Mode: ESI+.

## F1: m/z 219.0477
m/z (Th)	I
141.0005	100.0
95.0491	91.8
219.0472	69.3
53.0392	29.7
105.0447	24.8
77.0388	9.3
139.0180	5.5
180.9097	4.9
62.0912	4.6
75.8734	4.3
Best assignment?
[M+H]+ of C12H10O2S, probably Diphenylsulfone, O=S(=O)(c1ccccc1)c1ccccc1. Class: Benzene and substituted derivatives. (p = 0.90). Elutes at 288 s.
Possible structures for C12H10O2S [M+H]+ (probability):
- Diphenylsulfone, O=S(=O)(c1ccccc1)c1ccccc1: 90%
- not listed: 10%
Peak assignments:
- 219.0472: precursor
- 141.0005: C6H5O2S+ (*S(=O)(=O)c1ccccc1)
- 95.0491: C6H7O+
- 77.0388: C6H5+ phenyl
- 53.0392: C4H5+

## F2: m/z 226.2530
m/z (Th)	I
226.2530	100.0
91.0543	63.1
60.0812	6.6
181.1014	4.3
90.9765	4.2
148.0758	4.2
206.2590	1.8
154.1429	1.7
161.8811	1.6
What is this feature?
Ion formula probably C15H32N+. Elutes at 303 s.

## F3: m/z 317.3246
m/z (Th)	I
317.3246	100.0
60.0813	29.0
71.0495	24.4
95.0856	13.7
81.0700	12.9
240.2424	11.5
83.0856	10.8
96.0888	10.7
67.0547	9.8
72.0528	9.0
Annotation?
Ion formula probably C19H42NO2+. The selected precursor is its M+1 isotope peak. (p = 0.67). Elutes at 283 s.

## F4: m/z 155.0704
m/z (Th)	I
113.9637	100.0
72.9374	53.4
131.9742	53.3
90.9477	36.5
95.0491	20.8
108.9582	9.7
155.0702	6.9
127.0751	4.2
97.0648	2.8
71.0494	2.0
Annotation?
Composition C8H11O3+; not identified further. Much of the strong signal is not assigned to this ion. Elutes at 285 s.

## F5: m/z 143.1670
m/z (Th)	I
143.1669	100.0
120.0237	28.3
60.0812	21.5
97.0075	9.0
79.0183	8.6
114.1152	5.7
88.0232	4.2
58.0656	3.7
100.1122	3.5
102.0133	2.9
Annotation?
Fragments with one fitting formula: 100.1122 C6H14N+. Elutes at 255 s.

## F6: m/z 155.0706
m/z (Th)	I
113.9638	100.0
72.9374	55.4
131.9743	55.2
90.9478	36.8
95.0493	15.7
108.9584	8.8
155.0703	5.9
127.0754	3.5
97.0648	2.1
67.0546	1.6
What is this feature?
Composition C8H11O3+; not identified further. Much of the strong signal is not assigned to this ion. Elutes at 263 s.

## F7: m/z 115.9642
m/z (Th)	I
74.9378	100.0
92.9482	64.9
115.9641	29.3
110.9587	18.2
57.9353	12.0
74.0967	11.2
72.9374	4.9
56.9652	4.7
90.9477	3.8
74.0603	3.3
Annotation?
Likely inorganic or metal-containing ion. (p = 0.80). Elutes at 291 s.

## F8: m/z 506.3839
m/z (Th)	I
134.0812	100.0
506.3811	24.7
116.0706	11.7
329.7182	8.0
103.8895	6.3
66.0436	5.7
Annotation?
Ion formula probably C30H52NO5+. A better scan would help confirm this. (p = 0.74). Elutes at 293 s.
Peak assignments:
- 506.3811: precursor
- 134.0812: C5H12NO3+
- 116.0706: C5H10NO2+

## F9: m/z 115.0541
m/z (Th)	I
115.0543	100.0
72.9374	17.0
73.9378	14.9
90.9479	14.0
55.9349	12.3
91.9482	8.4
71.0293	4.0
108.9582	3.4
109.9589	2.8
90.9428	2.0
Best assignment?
Likely inorganic or metal-containing ion. (p = 0.80). Elutes at 264 s.

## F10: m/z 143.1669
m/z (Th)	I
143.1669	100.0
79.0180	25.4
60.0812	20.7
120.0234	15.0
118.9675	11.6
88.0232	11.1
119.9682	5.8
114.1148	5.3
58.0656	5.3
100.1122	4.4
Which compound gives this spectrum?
Fragments with one fitting formula: 100.1122 C6H14N+. Elutes at 305 s.

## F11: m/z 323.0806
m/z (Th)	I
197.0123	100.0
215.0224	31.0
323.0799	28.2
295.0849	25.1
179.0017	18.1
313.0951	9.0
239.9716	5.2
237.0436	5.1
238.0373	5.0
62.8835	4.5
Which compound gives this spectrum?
Likely metal adduct ion. (p = 0.71). Elutes at 256 s.

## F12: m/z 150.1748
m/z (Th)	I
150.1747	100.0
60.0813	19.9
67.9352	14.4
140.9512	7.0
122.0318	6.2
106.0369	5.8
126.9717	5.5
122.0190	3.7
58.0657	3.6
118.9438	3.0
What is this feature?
No annotation. Elutes at 299 s.

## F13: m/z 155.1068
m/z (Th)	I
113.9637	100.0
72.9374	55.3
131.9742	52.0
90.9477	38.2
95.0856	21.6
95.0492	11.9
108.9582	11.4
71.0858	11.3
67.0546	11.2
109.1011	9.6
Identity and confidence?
Ion C9H15O2+, likely [M+H]+ of C9H14O2; structure open. Much of the strong signal is not assigned to this ion. Elutes at 237 s.

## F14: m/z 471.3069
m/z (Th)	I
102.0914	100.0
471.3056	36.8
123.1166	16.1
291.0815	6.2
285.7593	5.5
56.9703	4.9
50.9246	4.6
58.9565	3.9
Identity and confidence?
Ion C24H43N2O7+, likely [M+H]+ of C24H42N2O7; structure open. A better scan would help confirm this. (p = 0.74). Elutes at 270 s.
Peak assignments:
- 471.3056: precursor
- 123.1166: C9H15+
- 102.0914: C5H12NO+

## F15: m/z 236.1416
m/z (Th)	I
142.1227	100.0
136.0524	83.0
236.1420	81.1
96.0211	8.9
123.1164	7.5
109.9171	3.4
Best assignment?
Ion formula probably C11H23ClNO2+. (p = 0.66). Elutes at 238 s.
Possible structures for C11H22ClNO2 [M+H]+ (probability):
- CC1(C)CC(O)CC(C)(C)N1OCCCl (in silico): 20%
- not listed: 80%
Peak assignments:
- 236.1420: precursor
- 142.1227: C8H16NO+
- 136.0524: C5H11ClNO+
- 123.1164: C9H15+
- 96.0211: C2H7ClNO+

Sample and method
Source given for the study: environmental samples
Acquired on: Q Exactive
Method: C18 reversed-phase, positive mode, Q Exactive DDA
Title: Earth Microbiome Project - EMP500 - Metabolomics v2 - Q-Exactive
